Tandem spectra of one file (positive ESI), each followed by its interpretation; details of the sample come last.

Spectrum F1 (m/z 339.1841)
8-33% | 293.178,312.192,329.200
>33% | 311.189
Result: Mass differences fit CO to 311.189, CH2O2 to 293.178. Ranked ion formulas (unconfirmed): C15H31O6S+ (54% of fragment height). tR 1398 s.

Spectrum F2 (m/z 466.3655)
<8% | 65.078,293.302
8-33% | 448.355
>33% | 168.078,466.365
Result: Tentative composition C24H53NO5P+. Confidence 0.73. tR 1399 s.
Peak formulas, by exact mass: 466.365 C24H53NO5P+ precursor | 448.355 C24H51NO4P+ (loss of H2O) | 168.078 C5H15NO3P+

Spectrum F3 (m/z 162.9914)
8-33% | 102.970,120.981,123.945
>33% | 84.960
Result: Reads as inorganic or metal-containing ion. Confidence 0.80. tR 1399 s.

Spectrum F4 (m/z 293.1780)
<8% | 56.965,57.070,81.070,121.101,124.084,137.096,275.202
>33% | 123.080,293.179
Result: Ranked ion formulas (unconfirmed): C14H29O4S+ (79% of fragment height). If right, neutral C14H28O4S, [M+H]+. Under C14H29O4S+: peaks explained: 137.096 C9H13O+, 123.080 C8H11O+, 121.101 C9H13+, 81.070 C6H9+, 57.070 C4H9+. tR 1400 s.

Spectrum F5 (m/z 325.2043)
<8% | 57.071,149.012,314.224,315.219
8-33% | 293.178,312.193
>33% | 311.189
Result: Mass differences fit CH4O to 293.178. Ranked ion formulas (unconfirmed): C15H33O5S+ (54% of fragment height). tR 1400 s.

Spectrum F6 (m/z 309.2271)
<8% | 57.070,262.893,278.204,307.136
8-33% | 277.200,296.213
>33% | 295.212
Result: Ranked ion formulas (unconfirmed): C15H33O6+ (42% of fragment height). If right, neutral C15H32O6, [M+H]+. Under C15H33O6+: main product ions: 295.212 C14H31O6+, 57.070 C4H9+. tR 1400 s.

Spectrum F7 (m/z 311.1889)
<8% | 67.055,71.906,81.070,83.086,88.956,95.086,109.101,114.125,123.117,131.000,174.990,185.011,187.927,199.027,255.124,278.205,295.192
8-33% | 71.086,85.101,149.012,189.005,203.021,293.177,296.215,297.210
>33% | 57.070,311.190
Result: Small ions: 123.117 C9H15+, 109.101 C8H13+, 95.086 C7H11+, 85.101 C6H13+, 83.086 C6H11+, 81.070 C6H9+, 71.086 C5H11+, 67.055 C5H7+, 57.070 C4H9+. tR 1400 s.

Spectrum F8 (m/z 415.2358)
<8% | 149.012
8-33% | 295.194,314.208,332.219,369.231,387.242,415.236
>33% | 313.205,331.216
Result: Mass differences fit CO to 387.242, CH2O2 to 369.231. tR 1400 s.

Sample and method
Organism or sample type: Pavona decussata
MS platform: ThermoTM Q-ExactiveTM mass spectrometer
Preparation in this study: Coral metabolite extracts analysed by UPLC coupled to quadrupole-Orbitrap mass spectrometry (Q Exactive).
Material: coral
Title: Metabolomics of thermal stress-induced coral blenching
